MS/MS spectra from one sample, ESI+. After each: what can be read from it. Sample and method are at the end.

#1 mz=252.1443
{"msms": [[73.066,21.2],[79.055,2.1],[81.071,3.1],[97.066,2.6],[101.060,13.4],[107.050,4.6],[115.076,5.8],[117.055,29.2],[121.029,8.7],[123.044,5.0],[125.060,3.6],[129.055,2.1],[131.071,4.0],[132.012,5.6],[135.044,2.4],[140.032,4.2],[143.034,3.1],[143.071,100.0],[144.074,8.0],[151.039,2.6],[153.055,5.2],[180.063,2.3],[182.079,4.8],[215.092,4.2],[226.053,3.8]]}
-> Ion C10H22NO6+, likely [M+NH4]+ of C10H18O6; structure open. (p = 0.89). Eluted at 2.8 min.
Assigned peaks: m/z 153.055 C8H9O3+ (loss of C2H13NO3); m/z 123.044 C7H7O2+; m/z 121.029 C7H5O2+; m/z 117.055 C5H9O3+; m/z 115.076 C6H11O2+; m/z 107.050 C7H7O+; m/z 101.060 C5H9O2+; m/z 73.066 C4H9O+

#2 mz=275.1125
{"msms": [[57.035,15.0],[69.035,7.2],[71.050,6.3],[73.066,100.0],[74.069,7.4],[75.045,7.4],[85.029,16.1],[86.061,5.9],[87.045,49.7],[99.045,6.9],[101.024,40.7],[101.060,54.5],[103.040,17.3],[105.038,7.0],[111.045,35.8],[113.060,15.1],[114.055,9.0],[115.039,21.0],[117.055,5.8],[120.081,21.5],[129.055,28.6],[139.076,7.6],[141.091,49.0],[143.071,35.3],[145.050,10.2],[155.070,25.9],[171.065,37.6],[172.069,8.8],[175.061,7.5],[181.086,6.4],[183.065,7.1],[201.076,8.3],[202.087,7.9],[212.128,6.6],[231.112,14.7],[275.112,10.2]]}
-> Tentative formulas, best first: C12H19O7+ 0.89. The first would be C12H18O7 as [M+H]+. Under C12H19O7+: main product ions: 201.076 C9H13O5+, 183.065 C9H11O4+, 181.086 C10H13O3+, 175.061 C7H11O5+, 171.065 C8H11O4+, 155.070 C8H11O3+, 145.050 C6H9O4+, 141.091 C8H13O2+, 139.076 C8H11O2+, 129.055 C6H9O3+, 117.055 C5H9O3+, 115.039 C5H7O3+, 113.060 C6H9O2+, 111.045 C6H7O2+, 103.040 C4H7O3+, 101.060 C5H9O2+, 101.024 C4H5O3+, 99.045 C5H7O2+, 87.045 C4H7O2+, 85.029 C4H5O2+, 75.045 C3H7O2+, 73.066 C4H9O+, 71.050 C4H7O+, 69.035 C4H5O+, 57.035 C3H5O+. Precursor loses C6H10O4 to 129.055, C6H10O5 to 113.060. Eluted at 2.8 min.

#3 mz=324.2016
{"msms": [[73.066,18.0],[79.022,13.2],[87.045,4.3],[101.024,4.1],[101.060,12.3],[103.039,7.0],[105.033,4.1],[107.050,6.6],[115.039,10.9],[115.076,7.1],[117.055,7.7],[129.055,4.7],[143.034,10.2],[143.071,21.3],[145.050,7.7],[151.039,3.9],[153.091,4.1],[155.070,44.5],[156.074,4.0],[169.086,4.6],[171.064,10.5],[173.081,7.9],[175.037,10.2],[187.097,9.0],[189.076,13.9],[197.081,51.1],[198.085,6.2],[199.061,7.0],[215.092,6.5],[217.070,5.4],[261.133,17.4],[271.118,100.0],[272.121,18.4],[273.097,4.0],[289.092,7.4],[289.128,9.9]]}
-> Small ions: 117.055 C5H9O3+, 115.039 C5H7O3+, 103.039 C4H7O3+, 101.060 C5H9O2+, 73.066 C4H9O+. Eluted at 2.8 min.

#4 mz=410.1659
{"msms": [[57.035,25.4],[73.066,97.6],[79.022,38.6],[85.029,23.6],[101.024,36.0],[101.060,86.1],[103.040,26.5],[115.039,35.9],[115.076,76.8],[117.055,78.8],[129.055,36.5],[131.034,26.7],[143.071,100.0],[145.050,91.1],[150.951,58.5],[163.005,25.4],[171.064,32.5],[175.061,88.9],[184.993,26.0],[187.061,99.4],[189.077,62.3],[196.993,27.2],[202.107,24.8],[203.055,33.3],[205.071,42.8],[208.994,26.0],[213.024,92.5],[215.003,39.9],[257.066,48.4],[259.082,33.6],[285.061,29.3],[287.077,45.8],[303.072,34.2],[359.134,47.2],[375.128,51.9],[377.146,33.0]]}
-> Small ions: 117.055 C5H9O3+, 115.039 C5H7O3+, 103.040 C4H7O3+, 101.060 C5H9O2+, 101.024 C4H5O3+, 85.029 C4H5O2+, 73.066 C4H9O+, 57.035 C3H5O+. Eluted at 2.8 min.

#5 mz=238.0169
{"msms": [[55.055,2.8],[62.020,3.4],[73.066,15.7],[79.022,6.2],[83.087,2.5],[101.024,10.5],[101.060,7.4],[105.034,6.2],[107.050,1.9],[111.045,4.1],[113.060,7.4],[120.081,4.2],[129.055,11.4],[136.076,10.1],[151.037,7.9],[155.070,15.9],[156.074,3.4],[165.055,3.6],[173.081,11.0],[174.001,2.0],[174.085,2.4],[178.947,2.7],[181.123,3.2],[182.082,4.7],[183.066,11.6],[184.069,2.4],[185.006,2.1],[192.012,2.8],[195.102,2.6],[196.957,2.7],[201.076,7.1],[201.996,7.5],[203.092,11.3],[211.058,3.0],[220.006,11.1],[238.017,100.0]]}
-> Precursor loses H2O to 220.006, 2 H2O to 201.996, CH2O2 to 192.012, CH2O2 + H2O to 174.001. Small ions: 107.050 C7H7O+. Eluted at 2.9 min.

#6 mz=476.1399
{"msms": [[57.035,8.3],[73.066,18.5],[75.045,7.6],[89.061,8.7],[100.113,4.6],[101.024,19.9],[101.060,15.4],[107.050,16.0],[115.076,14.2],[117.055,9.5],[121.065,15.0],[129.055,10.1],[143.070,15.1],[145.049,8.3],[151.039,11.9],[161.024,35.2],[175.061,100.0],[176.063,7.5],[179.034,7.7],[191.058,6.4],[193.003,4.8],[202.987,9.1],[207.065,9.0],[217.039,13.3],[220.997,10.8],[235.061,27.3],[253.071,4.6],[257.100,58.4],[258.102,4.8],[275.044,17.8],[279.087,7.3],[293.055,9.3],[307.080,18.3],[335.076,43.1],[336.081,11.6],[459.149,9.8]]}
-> Small ions: 129.055 C6H9O3+, 117.055 C5H9O3+, 101.060 C5H9O2+, 101.024 C4H5O3+, 89.061 C4H9O2+, 75.045 C3H7O2+, 73.066 C4H9O+, 57.035 C3H5O+. Eluted at 2.9 min.

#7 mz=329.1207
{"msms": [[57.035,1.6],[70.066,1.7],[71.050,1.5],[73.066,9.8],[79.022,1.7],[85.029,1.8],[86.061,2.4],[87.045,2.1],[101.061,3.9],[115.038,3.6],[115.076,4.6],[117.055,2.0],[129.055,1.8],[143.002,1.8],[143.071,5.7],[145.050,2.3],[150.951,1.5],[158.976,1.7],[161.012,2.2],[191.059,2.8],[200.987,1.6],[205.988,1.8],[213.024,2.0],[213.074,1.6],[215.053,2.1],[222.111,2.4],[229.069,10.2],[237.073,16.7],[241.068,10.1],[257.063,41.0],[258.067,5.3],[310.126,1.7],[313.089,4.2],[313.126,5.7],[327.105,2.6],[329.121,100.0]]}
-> Best ion formula, uncertain: C13H22NaO8+. (p = 0.53). Eluted at 2.9 min.
Assigned peaks: m/z 329.121 precursor; m/z 313.089 C12H18NaO8+ (loss of CH4); m/z 257.063 C9H14NaO7+ (loss of C4H8O); m/z 241.068 C9H14NaO6+ (loss of C4H8O2); m/z 237.073 C10H14NaO5+ (loss of C3H8O3); m/z 229.069 C8H14NaO6+; m/z 215.053 C7H12NaO6+; m/z 213.074 C8H14NaO5+; m/z 145.050 C6H9O4+; m/z 129.055 C6H9O3+; m/z 117.055 C5H9O3+; m/z 115.076 C6H11O2+; m/z 115.038 C3H8NaO3+; m/z 101.061 C5H9O2+; m/z 87.045 C4H7O2+; m/z 85.029 C4H5O2+; m/z 73.066 C4H9O+

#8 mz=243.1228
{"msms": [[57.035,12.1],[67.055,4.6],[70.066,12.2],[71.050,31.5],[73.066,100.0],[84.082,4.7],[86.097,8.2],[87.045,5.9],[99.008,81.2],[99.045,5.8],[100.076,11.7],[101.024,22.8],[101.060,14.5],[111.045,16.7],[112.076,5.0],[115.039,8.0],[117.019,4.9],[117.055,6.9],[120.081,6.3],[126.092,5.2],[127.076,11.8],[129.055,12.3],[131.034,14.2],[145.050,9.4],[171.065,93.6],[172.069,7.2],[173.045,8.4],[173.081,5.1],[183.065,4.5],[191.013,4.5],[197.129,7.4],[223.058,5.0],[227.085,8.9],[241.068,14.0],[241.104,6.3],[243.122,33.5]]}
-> Small ions: 120.081 C8H10N+, 117.055 C5H9O3+, 115.039 C5H7O3+, 101.060 C5H9O2+, 101.024 C4H5O3+, 100.076 C5H10NO+, 99.045 C5H7O2+, 99.008 C4H3O3+, 87.045 C4H7O2+, 86.097 C5H12N+, 73.066 C4H9O+, 71.050 C4H7O+, 70.066 C4H8N+, 57.035 C3H5O+. Eluted at 2.9 min.

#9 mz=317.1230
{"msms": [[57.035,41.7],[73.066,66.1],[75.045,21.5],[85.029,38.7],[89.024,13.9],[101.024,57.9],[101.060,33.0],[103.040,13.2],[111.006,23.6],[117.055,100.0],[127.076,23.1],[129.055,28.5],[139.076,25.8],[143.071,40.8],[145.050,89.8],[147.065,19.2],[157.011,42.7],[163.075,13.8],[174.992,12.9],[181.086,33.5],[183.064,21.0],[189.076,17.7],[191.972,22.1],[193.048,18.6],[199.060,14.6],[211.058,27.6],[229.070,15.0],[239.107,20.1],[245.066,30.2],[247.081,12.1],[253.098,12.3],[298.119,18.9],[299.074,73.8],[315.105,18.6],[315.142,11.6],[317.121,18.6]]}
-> Small ions: 117.055 C5H9O3+, 103.040 C4H7O3+, 101.060 C5H9O2+, 101.024 C4H5O3+, 89.024 C3H5O3+, 85.029 C4H5O2+, 75.045 C3H7O2+, 73.066 C4H9O+, 57.035 C3H5O+. Eluted at 2.9 min.

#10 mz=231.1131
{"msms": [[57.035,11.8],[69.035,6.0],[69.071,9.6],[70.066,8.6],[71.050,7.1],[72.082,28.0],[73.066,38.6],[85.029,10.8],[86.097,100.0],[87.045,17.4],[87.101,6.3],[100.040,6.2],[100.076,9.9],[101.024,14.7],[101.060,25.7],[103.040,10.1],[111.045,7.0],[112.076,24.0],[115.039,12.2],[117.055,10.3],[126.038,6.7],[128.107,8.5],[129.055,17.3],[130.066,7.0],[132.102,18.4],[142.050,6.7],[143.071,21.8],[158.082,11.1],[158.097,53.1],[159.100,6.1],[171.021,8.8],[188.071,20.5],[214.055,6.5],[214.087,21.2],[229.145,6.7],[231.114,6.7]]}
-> Best ion formula, uncertain: C13H15N2O2+. May be an in-source fragment. (p = 0.57). Eluted at 2.9 min.
Assigned peaks: m/z 231.114 precursor; m/z 214.087 C13H12NO2+ (loss of NH3); m/z 188.071 C11H10NO2+ (loss of C2H5N); m/z 158.097 C11H12N+ (loss of C2H3NO2); m/z 130.066 C9H8N+; m/z 112.076 C6H10NO+; m/z 111.045 C6H7O2+; m/z 101.060 C5H9O2+; m/z 100.076 C5H10NO+; m/z 100.040 C4H6NO2+; m/z 87.045 C4H7O2+; m/z 85.029 C4H5O2+; m/z 73.066 C4H9O+; m/z 72.082 C4H10N+; m/z 71.050 C4H7O+; m/z 70.066 C4H8N+; m/z 69.071 C5H9+; m/z 69.035 C4H5O+; m/z 57.035 C3H5O+

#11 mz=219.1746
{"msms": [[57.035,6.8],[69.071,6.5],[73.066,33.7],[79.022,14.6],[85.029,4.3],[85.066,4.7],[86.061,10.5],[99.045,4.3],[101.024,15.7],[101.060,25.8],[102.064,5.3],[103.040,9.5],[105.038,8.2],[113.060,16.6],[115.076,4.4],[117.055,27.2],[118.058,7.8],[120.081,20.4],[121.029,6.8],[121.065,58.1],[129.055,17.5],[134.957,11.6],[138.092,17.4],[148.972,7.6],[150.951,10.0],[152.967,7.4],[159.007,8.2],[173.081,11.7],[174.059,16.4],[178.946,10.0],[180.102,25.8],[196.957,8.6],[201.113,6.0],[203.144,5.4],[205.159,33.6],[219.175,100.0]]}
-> Small ions: 85.066 C5H9O+, 73.066 C4H9O+, 69.071 C5H9+, 57.035 C3H5O+. Eluted at 2.9 min.

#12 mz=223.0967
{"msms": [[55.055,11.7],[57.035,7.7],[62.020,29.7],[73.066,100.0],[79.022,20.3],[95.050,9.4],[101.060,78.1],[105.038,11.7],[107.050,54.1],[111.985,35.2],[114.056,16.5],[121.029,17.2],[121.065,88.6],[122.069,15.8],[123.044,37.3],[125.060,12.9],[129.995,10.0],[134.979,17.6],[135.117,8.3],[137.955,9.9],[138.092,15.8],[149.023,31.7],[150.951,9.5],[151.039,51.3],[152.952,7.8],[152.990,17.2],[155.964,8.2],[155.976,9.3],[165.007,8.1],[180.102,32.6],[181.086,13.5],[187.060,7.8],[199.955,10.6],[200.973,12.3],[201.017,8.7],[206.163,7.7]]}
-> Best ion formula, uncertain: C12H15O4+. (p = 0.79). Eluted at 2.9 min.
Assigned peaks: m/z 181.086 C10H13O3+ (loss of C2H2O); m/z 151.039 C8H7O3+ (loss of C4H8O); m/z 149.023 C8H5O3+ (loss of C4H10O); m/z 135.117 C10H15+ (loss of C2O4); m/z 125.060 C7H9O2+ (loss of C5H6O2); m/z 123.044 C7H7O2+; m/z 121.065 C8H9O+; m/z 121.029 C7H5O2+; m/z 107.050 C7H7O+; m/z 101.060 C5H9O2+; m/z 95.050 C6H7O+; m/z 73.066 C4H9O+; m/z 57.035 C3H5O+; m/z 55.055 C4H7+

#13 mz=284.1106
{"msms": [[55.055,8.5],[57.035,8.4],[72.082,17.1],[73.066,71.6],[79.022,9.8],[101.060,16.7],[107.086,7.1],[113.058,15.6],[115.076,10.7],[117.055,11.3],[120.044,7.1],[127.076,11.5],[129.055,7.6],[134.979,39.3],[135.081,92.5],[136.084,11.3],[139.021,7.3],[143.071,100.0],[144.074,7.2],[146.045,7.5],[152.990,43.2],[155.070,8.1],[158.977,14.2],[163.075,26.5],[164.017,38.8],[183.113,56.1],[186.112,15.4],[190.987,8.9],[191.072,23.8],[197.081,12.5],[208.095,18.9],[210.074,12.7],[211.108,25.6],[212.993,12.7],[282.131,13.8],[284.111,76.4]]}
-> Small ions: 117.055 C5H9O3+, 107.086 C8H11+, 101.060 C5H9O2+, 73.066 C4H9O+, 72.082 C4H10N+, 57.035 C3H5O+, 55.055 C4H7+. Eluted at 2.9 min.

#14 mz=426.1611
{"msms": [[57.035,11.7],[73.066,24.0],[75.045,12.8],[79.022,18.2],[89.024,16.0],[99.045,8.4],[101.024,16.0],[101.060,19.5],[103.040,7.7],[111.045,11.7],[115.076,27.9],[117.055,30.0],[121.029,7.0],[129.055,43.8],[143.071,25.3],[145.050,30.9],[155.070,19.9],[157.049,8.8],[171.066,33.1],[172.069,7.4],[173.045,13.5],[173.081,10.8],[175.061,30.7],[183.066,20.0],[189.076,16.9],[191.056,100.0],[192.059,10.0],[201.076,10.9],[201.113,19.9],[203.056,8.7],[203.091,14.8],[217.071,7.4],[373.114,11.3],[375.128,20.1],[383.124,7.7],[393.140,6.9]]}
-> Best ion formula, uncertain: C16H28NO12+. (p = 0.56). Eluted at 2.9 min.
Assigned peaks: m/z 373.114 C16H21O10+ (loss of 2 H2O + NH3); m/z 217.071 C9H13O6+; m/z 203.091 C9H15O5+; m/z 203.056 C8H11O6+; m/z 201.113 C10H17O4+; m/z 201.076 C9H13O5+; m/z 191.056 C7H11O6+; m/z 189.076 C8H13O5+; m/z 183.066 C9H11O4+; m/z 175.061 C7H11O5+; m/z 173.081 C8H13O4+; m/z 173.045 C7H9O5+; m/z 171.066 C8H11O4+; m/z 157.049 C7H9O4+; m/z 155.070 C8H11O3+; m/z 145.050 C6H9O4+; m/z 129.055 C6H9O3+; m/z 121.029 C7H5O2+; m/z 117.055 C5H9O3+; m/z 115.076 C6H11O2+; m/z 111.045 C6H7O2+; m/z 103.040 C4H7O3+; m/z 101.060 C5H9O2+; m/z 101.024 C4H5O3+; m/z 99.045 C5H7O2+; m/z 89.024 C3H5O3+; m/z 75.045 C3H7O2+; m/z 73.066 C4H9O+; m/z 57.035 C3H5O+

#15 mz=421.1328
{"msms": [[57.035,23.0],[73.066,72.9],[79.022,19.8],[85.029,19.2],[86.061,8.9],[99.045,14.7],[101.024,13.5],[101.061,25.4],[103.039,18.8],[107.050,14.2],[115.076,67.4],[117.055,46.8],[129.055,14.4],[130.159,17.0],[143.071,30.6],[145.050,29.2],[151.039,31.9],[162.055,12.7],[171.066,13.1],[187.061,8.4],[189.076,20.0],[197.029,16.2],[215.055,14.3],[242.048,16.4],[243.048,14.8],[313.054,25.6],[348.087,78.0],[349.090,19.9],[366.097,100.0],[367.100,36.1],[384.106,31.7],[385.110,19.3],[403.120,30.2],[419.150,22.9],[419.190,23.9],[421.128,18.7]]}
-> Small ions: 130.159 C8H20N+, 129.055 C6H9O3+, 117.055 C5H9O3+, 103.039 C4H7O3+, 101.061 C5H9O2+, 101.024 C4H5O3+, 99.045 C5H7O2+, 86.061 C4H8NO+, 85.029 C4H5O2+, 73.066 C4H9O+, 57.035 C3H5O+. Eluted at 2.9 min.

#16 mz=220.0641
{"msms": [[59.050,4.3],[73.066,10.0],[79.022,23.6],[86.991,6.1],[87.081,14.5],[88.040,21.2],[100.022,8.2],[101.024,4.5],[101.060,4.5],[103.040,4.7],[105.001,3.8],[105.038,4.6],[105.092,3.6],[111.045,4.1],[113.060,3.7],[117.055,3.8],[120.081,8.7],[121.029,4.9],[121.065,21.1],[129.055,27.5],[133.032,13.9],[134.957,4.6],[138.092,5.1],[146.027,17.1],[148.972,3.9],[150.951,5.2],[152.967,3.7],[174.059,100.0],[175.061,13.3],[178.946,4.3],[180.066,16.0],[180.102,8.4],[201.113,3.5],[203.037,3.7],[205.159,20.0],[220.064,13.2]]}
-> Best ion formula, uncertain: C8H14NO4S+. This spectrum alone may not be enough to confirm it. (p = 0.59). Eluted at 2.9 min.
Ranked candidates for C8H13NO4S [M+H]+: 5-ethoxycarbonylthiomorpholine-3-carboxylic acid, CCOC(=O)C1CSCC(C(=O)O)N1: 10%; other: 90%
Assigned peaks: m/z 220.064 precursor; m/z 174.059 C7H12NO2S+ (loss of CH2O2); m/z 146.027 C5H8NO2S+ (loss of C3H6O2); m/z 138.092 C8H12NO+ (loss of H2O3S); m/z 133.032 C5H9O2S+ (loss of C3H5NO2); m/z 129.055 C6H9O3+ (loss of C2H5NOS); m/z 121.065 C8H9O+ (loss of H5NO3S); m/z 121.029 C7H5O2+ (loss of CH9NO2S); m/z 120.081 C8H10N+ (loss of H4O4S); m/z 111.045 C6H7O2+; m/z 105.038 C4H9OS+; m/z 103.040 C4H7O3+; m/z 101.060 C5H9O2+; m/z 101.024 C4H5O3+; m/z 100.022 C4H6NS+; m/z 88.040 C3H6NO2+; m/z 87.081 C5H11O+; m/z 86.991 C3H3OS+; m/z 79.022 C2H7OS+; m/z 73.066 C4H9O+; m/z 59.050 C3H7O+

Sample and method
Organism or sample type: Fusarium fujikuroi
MS platform: Q Exactive
Treatment: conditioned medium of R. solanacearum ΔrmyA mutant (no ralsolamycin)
Material: culture extract
Medium: high-nitrogen ICI medium (60 mM NH4NO3)
Project: Fusarium
Accession: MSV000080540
